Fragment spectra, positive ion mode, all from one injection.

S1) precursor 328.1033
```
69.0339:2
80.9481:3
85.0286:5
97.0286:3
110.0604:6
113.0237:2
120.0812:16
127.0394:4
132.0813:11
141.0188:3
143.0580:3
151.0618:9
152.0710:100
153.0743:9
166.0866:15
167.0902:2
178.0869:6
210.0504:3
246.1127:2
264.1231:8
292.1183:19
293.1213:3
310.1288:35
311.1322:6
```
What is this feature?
[M+H]+ of C14H17NO8; a weak lead is Acetaminophen glucuronide, CC(=O)Nc1ccc(OC2OC(C(=O)O)C(O)C(O)C2O)cc1 or something close to it. RT = 0.5 min.
Annotated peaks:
m/z 85.0286 C4H5O2+
m/z 110.0604 C6H8NO+
m/z 120.0812 C8H10N+
m/z 132.0813 C9H10N+ (loss of C5H8O8)
m/z 152.0710 C8H10NO2+ (loss of C6H8O6)
m/z 166.0866 C9H12NO2+ (loss of C5H6O6)
m/z 178.0869 C10H12NO2+ (loss of C4H6O6)
Possible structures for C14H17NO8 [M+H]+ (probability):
0.59 Acetaminophen glucuronide, CC(=O)Nc1ccc(OC2OC(C(=O)O)C(O)C(O)C2O)cc1
0.03 CC(=O)Nc1ccc(OC(=O)C2OC(O)C(O)C(O)C2O)cc1
0.38 not listed

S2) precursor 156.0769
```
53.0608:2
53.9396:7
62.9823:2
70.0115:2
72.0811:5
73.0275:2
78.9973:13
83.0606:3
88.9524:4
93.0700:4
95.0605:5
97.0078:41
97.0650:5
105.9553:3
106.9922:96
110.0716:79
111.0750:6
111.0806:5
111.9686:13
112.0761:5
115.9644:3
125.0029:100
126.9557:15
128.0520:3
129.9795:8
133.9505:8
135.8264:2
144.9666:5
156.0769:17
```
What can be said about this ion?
histidine, NC(Cc1c[nH]cn1)C(=O)O; C6H9N3O2, [M+H]+. No standard was run. Some main peaks are unassigned, so the spectrum may be mixed. RT = 0.8 min

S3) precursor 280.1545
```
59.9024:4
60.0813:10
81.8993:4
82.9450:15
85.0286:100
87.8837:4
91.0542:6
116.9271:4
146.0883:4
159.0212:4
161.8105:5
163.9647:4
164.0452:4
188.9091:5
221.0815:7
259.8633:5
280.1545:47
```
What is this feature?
Tentative composition C15H22NO4+. A better scan would help confirm this. RT = 2.2 min.
Annotated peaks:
m/z 60.0813 C3H10N+
m/z 85.0286 C4H5O2+ (loss of C11H17NO2)
m/z 91.0542 C7H7+ (loss of C8H15NO4)
m/z 221.0815 C12H13O4+ (loss of C3H9N)
m/z 280.1545 C15H22NO4+ precursor

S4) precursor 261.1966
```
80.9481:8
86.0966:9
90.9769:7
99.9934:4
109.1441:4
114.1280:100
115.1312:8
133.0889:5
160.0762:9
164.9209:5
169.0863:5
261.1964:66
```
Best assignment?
[M+H]+ of C16H24N2O; best candidate, uncertain: Ropinirole, CCCN(CCC)CCc1cccc2c1CC(=O)N2. Likely class: Indoles and derivatives. RT = 2.4 min.
Annotated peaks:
m/z 86.0966 C5H12N+ (loss of C11H13NO)
m/z 114.1280 C7H16N+ (loss of C9H9NO)
m/z 160.0762 C10H10NO+ (loss of C6H15N)
m/z 261.1964 C16H25N2O+ precursor
Possible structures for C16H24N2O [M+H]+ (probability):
0.51 Ropinirole, CCCN(CCC)CCc1cccc2c1CC(=O)N2
0.09 1-[2-(dipropylamino)ethyl]indolizin-8-ol, CCCN(CCC)CCc1ccn2cccc(O)c12
0.09 CCC(C)C(C)NCCc1c[nH]c2ccc(O)cc12
0.04 4-HO-DPT, CCCN(CCC)CCc1c[nH]c2cccc(O)c12
0.04 4-HO-DiPT, CC(C)N(CCc1c[nH]c2cccc(O)c12)C(C)C
0.23 not listed

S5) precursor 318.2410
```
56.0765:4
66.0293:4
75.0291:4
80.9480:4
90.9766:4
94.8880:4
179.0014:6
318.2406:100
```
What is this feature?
The ion is C18H33NNaO2+. This ion alone may not settle the call. RT = 5.3 min

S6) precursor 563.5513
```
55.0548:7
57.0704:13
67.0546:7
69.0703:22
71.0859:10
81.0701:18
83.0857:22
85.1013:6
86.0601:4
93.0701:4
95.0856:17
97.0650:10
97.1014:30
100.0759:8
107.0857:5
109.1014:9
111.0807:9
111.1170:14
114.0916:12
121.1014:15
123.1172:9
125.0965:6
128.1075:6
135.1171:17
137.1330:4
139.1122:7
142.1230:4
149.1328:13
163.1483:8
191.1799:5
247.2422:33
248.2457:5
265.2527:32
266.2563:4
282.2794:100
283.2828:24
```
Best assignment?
Tentative composition C36H71N2O2+. A better scan would help confirm this. RT = 6.6 min.
Annotated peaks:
m/z 55.0548 C4H7+
m/z 57.0704 C4H9+
m/z 67.0546 C5H7+
m/z 69.0703 C5H9+
m/z 71.0859 C5H11+
m/z 81.0701 C6H9+
m/z 83.0857 C6H11+
m/z 85.1013 C6H13+
m/z 95.0856 C7H11+
m/z 97.0650 C6H9O+
m/z 97.1014 C7H13+
m/z 100.0759 C5H10NO+
m/z 107.0857 C8H11+
m/z 109.1014 C8H13+
m/z 111.0807 C7H11O+
m/z 111.1170 C8H15+
m/z 114.0916 C6H12NO+
m/z 121.1014 C9H13+
m/z 123.1172 C9H15+
m/z 125.0965 C8H13O+
m/z 128.1075 C7H14NO+
m/z 135.1171 C10H15+
m/z 139.1122 C9H15O+
m/z 142.1230 C8H16NO+
m/z 149.1328 C11H17+
m/z 163.1483 C12H19+
m/z 191.1799 C14H23+
m/z 247.2422 C18H31+
m/z 265.2527 C18H33O+
m/z 282.2794 C18H36NO+

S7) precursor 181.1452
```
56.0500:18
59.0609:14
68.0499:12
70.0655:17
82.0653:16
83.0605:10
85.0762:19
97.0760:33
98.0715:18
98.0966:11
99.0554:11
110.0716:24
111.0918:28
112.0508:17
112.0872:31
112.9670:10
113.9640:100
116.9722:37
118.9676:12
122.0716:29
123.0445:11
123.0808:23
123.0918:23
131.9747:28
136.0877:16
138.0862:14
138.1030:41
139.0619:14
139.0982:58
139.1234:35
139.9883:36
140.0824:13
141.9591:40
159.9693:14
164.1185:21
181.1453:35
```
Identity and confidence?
Tentative composition C9H17N4+. The call may need more than this one scan. RT = 7.3 min.
Annotated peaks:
m/z 56.0500 C3H6N+ (loss of C6H11N3)
m/z 59.0609 C2H7N2+ (loss of C7H10N2)
m/z 68.0499 C4H6N+ (loss of C5H11N3)
m/z 70.0655 C4H8N+ (loss of C5H9N3)
m/z 82.0653 C5H8N+ (loss of C4H9N3)
m/z 83.0605 C4H7N2+ (loss of C5H10N2)
m/z 85.0762 C4H9N2+ (loss of C5H8N2)
m/z 97.0760 C5H9N2+ (loss of C4H8N2)
m/z 98.0715 C4H8N3+ (loss of C5H9N)
m/z 98.0966 C6H12N+ (loss of C3H5N3)
m/z 110.0716 C5H8N3+ (loss of C4H9N)
m/z 111.0918 C6H11N2+ (loss of C3H6N2)
m/z 112.0872 C5H10N3+ (loss of C4H7N)
m/z 122.0716 C6H8N3+ (loss of C3H9N)
m/z 123.0918 C7H11N2+ (loss of C2H6N2)
m/z 136.0877 C7H10N3+ (loss of C2H7N)
m/z 138.1030 C7H12N3+ (loss of C2H5N)
m/z 139.0982 C6H11N4+ (loss of C3H6)
m/z 139.1234 C8H15N2+ (loss of CH2N2)
m/z 164.1185 C9H14N3+ (loss of NH3)
m/z 181.1453 C9H17N4+ precursor
